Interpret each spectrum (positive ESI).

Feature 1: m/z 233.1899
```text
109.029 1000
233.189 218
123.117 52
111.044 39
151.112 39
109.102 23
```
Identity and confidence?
Composition C16H25O+; not identified further. Some main peaks are unassigned, so the spectrum may be mixed. tR 628 s.

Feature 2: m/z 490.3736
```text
490.374 1000 <C26H52NO7+ precursor>
104.107 956 <C5H14NO+>
132.102 203 <C6H14NO2+>
426.139 177
403.124 116
421.133 70
95.086 38 <C7H11+>
383.097 36
444.150 36
121.101 35
107.086 29
119.085 27
86.097 26
133.101 26
145.101 24
81.071 24
123.081 24
149.096 23
131.086 21
135.080 20
173.132 20
159.118 19
123.117 19
```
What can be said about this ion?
[M+H]+ of C26H51NO7; probably LDGCC 16:0, CCCCCCCCCCCCCCCC(=O)OCC(O)COC(OCC[N+](C)(C)C)C(=O)[O-] or a near isomer. tR 619 s.
Candidates for C26H51NO7 [M+H]+, with the chance of each: LDGCC 16:0, CCCCCCCCCCCCCCCC(=O)OCC(O)COC(OCC[N+](C)(C)C)C(=O)[O-] 76%; something else 24%

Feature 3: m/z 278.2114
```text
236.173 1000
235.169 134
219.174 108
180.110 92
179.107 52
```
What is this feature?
Best ion formula, uncertain: C17H28NO2+. tR 624 s.

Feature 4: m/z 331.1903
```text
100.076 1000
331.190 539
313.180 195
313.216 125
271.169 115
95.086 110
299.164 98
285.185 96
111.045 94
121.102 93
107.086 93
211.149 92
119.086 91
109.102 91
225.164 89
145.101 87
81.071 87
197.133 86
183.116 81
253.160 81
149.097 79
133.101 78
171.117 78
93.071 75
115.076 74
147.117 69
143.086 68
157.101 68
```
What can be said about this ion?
Composition C20H27O4+; not identified further. tR 608 s.

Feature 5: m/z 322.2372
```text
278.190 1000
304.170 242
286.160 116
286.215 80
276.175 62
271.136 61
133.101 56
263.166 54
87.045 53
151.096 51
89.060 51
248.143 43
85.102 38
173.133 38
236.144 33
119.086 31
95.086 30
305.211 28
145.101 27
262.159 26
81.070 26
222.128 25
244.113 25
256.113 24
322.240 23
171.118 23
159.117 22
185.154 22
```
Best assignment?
Likely formula C19H28O3 ([M+NH4]+, ion C19H32NO3+). Some main peaks are unassigned, so the spectrum may be mixed. tR 622 s.

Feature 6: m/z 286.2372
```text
226.217 1000 <C14H28NO+ loss of C2H4O2>
104.071 395 <C4H10NO2+>
268.300 238
268.177 179
226.167 159
240.183 138
251.200 136
95.086 112 <C7H11+>
226.130 110
269.132 107
212.152 106
107.086 101 <C8H11+>
81.071 98 <C6H9+>
119.086 93 <C9H11+>
91.954 91
98.060 90 <C5H8NO+>
85.102 86 <C6H13+>
227.178 85
173.133 84 <C13H17+>
254.211 83 <C15H28NO2+ loss of CH4O>
149.132 83 <C11H17+>
120.044 78
109.101 74 <C8H13+>
144.090 74
117.862 71
119.011 63
```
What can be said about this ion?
Best ion formula, uncertain: C16H32NO3+. tR 623 s.

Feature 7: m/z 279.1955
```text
149.023 1000
279.198 905 <C17H27O3+ precursor>
219.057 251
261.186 216 <C17H25O2+ loss of H2O>
219.175 210 <C15H23O+ loss of C2H4O2>
107.086 185 <C8H11+>
81.071 175 <C6H9+>
159.117 175 <C12H15+>
145.101 172
121.101 161 <C9H13+>
123.117 159 <C9H15+>
95.086 150 <C7H11+>
261.129 141
243.138 140
205.123 130 <C13H17O2+ loss of C4H10O>
93.070 126 <C7H9+>
219.117 126
105.070 124 <C8H9+>
163.112 124 <C11H15O+>
119.086 121 <C9H11+>
109.102 120 <C8H13+>
233.190 113 <C16H25O+ loss of CH2O2>
173.096 110
149.096 110 <C10H13O+>
173.133 108 <C13H17+>
135.117 106 <C10H15+>
161.133 103 <C12H17+>
147.117 99 <C11H15+>
```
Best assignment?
Composition C17H27O3+; not identified further. tR 609 s.

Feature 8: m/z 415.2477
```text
415.248 1000 <C25H35O5+ precursor>
397.237 254
119.086 208 <C9H11+>
357.146 166
379.228 140 <C25H31O3+ loss of 2 H2O>
95.086 103 <C7H11+>
133.101 98 <C10H13+>
81.071 89 <C6H9+>
121.102 86 <C9H13+>
107.086 83 <C8H11+>
147.117 74 <C11H15+>
199.149 73 <C15H19+>
105.070 64 <C8H9+>
197.133 63 <C15H17+>
109.102 63 <C8H13+>
145.102 62
351.232 61 <C24H31O2+ loss of CH2O2 + H2O>
361.219 59 <C25H29O2+ loss of 3 H2O>
171.118 59 <C13H15+>
269.154 53 <C18H21O2+>
157.101 53
159.117 53 <C12H15+>
213.164 53 <C16H21+>
123.081 52 <C8H11O+>
211.149 52 <C16H19+>
93.070 52 <C7H9+>
187.112 51 <C13H15O+>
217.123 50 <C14H17O2+>
```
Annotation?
Composition C25H35O5+; not identified further. tR 626 s.

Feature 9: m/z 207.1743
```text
207.174 1000 <C14H23O+ precursor>
161.096 302
147.081 202
189.091 149
147.117 117 <C11H15+ loss of C3H8O>
119.086 113 <C9H11+ loss of C5H12O>
125.096 112 <C8H13O+ loss of C6H10>
133.101 110 <C10H13+ loss of C4H10O>
109.102 105 <C8H13+ loss of C6H10O>
105.070 104 <C8H9+>
107.086 90 <C8H11+>
165.113 81
95.086 81 <C7H11+>
189.164 76 <C14H21+ loss of H2O>
121.101 70 <C9H13+ loss of C5H10O>
123.081 64 <C8H11O+ loss of C6H12>
137.096 61 <C9H13O+ loss of C5H10>
151.112 59 <C10H15O+ loss of C4H8>
161.133 58 <C12H17+ loss of C2H6O>
81.070 58 <C6H9+>
145.101 55
123.117 54 <C9H15+ loss of C5H8O>
149.132 50 <C11H17+ loss of C3H6O>
165.127 49 <C11H17O+ loss of C3H6>
135.116 43 <C10H15+ loss of C4H8O>
93.070 43 <C7H9+>
189.127 43
171.117 43
```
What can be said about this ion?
Likely formula C14H22O ([M+H]+, ion C14H23O+). tR 620 s.

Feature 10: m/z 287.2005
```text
259.133 1000
85.065 928 <C5H9O+>
175.016 852
165.091 672 <C10H13O2+>
287.201 638 <C19H27O2+ precursor>
213.127 462 <C15H17O+ loss of C4H10O>
209.133 451 <C16H17+ loss of C3H10O2>
251.179 430 <C19H23+ loss of 2 H2O>
269.190 430 <C19H25O+ loss of H2O>
169.101 298 <C13H13+>
211.148 287 <C16H19+ loss of C3H8O2>
171.117 245 <C13H15+>
121.101 213 <C9H13+>
227.144 203 <C16H19O+ loss of C3H8O>
185.133 201 <C14H17+>
157.101 173
93.070 157 <C7H9+>
241.159 157 <C17H21O+ loss of C2H6O>
227.179 153 <C17H23+ loss of C2H4O2>
269.154 150
225.163 149
199.111 148 <C14H15O+ loss of C5H12O>
199.148 147 <C15H19+ loss of C4H8O2>
95.086 144 <C7H11+>
107.086 130 <C8H11+>
119.086 127 <C9H11+>
183.117 126 <C14H15+>
255.138 124
```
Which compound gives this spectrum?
Composition C19H27O2+; not identified further. tR 613 s.

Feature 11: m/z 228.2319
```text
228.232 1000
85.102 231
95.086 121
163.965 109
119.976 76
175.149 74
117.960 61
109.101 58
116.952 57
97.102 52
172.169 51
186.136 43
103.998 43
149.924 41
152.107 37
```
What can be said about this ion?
Likely formula C14H29NO ([M+H]+, ion C14H30NO+). tR 623 s.

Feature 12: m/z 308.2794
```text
89.060 1000
151.097 674 <C6H15O4+>
133.086 302
85.102 243 <C6H13+>
291.253 240 <C16H35O4+ loss of NH3>
107.071 52 <C4H11O3+>
229.216 27
83.086 22
```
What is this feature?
Tentatively 2-[2-(2-decoxyethoxy)ethoxy]ethanol, CCCCCCCCCCOCCOCCOCCO or a related isomer (C16H34O4, [M+NH4]+). Likely class: Organooxygen compounds. tR 621 s.
Candidates for C16H34O4 [M+NH4]+, with the chance of each: 2-[2-(2-decoxyethoxy)ethoxy]ethanol, CCCCCCCCCCOCCOCCOCCO 56%; 2-[2-[2-(8-methylnonoxy)ethoxy]ethoxy]ethanol, CC(C)CCCCCCCOCCOCCOCCO 11%; something else 33%

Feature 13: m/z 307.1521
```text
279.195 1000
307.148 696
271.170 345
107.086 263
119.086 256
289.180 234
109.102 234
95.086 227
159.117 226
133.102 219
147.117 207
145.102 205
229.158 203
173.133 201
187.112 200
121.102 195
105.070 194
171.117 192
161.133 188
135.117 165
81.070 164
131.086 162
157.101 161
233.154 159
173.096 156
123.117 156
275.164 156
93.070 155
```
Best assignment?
Low-mass fragments fit 171.117 C13H15+, 161.133 C12H17+, 159.117 C12H15+, 147.117 C11H15+, 135.117 C10H15+, 133.102 C10H13+, 131.086 C10H11+, 123.117 C9H15+, 121.102 C9H13+, 119.086 C9H11+, 109.102 C8H13+, 107.086 C8H11+, 105.070 C8H9+, 95.086 C7H11+, 93.070 C7H9+, 81.070 C6H9+. No confident formula. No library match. tR 609 s.

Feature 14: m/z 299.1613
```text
299.164 1000 <C17H24NaO3+ precursor>
149.133 257 <C11H17+>
95.086 223 <C7H11+>
81.071 188 <C6H9+>
239.143 184 <C17H19O+ loss of H5NaO2>
109.102 178 <C8H13+>
107.086 143 <C8H11+>
203.179 140
121.101 135 <C9H13+>
258.244 132
119.086 130 <C9H11+>
281.159 130
145.101 128
281.190 128
197.132 121 <C15H17+>
211.112 118 <C15H15O+ loss of C2H9NaO2>
147.117 112 <C11H15+>
123.117 112 <C9H15+>
133.101 111 <C10H13+>
105.070 106 <C8H9+>
225.128 101 <C16H17O+ loss of CH7NaO2>
253.158 93 <C16H22NaO+ loss of CH2O2>
267.174 92
183.117 89 <C14H15+>
93.071 88 <C7H9+>
267.138 87
211.149 85 <C16H19+ loss of CH5NaO3>
171.117 84 <C13H15+>
```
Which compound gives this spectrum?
Best ion formula, uncertain: C17H24NaO3+. tR 622 s.

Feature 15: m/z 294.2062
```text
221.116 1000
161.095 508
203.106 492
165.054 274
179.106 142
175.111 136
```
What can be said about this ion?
Composition C17H28NO3+; not identified further. This scan alone may not settle the call. tR 620 s.

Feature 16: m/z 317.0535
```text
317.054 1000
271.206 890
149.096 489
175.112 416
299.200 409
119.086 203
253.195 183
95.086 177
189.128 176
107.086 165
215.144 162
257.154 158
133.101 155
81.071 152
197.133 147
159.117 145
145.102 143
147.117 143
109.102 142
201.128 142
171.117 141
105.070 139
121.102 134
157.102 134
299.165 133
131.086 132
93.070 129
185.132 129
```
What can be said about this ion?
Low-mass fragments fit 109.102 C8H13+, 107.086 C8H11+, 105.070 C8H9+, 95.086 C7H11+, 93.070 C7H9+, 81.071 C6H9+. No confident formula. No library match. tR 612 s.

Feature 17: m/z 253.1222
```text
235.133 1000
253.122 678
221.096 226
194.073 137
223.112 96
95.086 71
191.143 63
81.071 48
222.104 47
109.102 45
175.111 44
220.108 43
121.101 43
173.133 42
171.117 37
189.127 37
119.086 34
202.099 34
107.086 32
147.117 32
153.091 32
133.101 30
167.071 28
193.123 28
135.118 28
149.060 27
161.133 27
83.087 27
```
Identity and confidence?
Losses from the precursor: CH4O to 221.096. Low-mass fragments fit 95.086 C7H11+. No confident formula. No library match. tR 619 s.

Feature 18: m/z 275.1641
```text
275.165 1000 <C17H23O3+ precursor>
257.190 186
173.096 185
159.117 170 <C12H15+>
215.143 158 <C15H19O+ loss of C2H4O2>
119.086 115 <C9H11+>
173.133 114 <C13H17+>
201.128 113 <C14H17O+ loss of C3H6O2>
257.155 109 <C17H21O2+ loss of H2O>
229.159 104 <C16H21O+ loss of CH2O2>
145.102 97
107.086 95 <C8H11+>
109.102 92 <C8H13+>
133.101 91 <C10H13+>
95.086 89 <C7H11+>
219.102 86 <C13H15O3+ loss of C4H8>
187.112 85 <C13H15O+ loss of C4H8O2>
157.101 82
229.195 74
105.070 74 <C8H9+>
243.139 72 <C16H19O2+ loss of CH4O>
121.102 70 <C9H13+>
187.148 70 <C14H19+ loss of C3H4O3>
123.117 68 <C9H15+>
175.112 67 <C12H15O+>
81.071 66 <C6H9+>
171.117 63 <C13H15+>
159.081 63 <C11H11O+>
```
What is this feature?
Composition C17H23O3+; not identified further. tR 617 s.

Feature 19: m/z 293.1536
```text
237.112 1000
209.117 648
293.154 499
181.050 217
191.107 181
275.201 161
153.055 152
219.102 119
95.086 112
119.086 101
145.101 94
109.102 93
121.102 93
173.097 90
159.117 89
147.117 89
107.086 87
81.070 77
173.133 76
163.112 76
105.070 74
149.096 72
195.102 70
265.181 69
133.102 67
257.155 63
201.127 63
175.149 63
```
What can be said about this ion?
Composition C20H21O2+; not identified further. This ion alone may not settle the call. Some main peaks are unassigned, so the spectrum may be mixed. tR 610 s.

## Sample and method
Source given for the study: environmental samples
MS platform: Q Exactive
Preparation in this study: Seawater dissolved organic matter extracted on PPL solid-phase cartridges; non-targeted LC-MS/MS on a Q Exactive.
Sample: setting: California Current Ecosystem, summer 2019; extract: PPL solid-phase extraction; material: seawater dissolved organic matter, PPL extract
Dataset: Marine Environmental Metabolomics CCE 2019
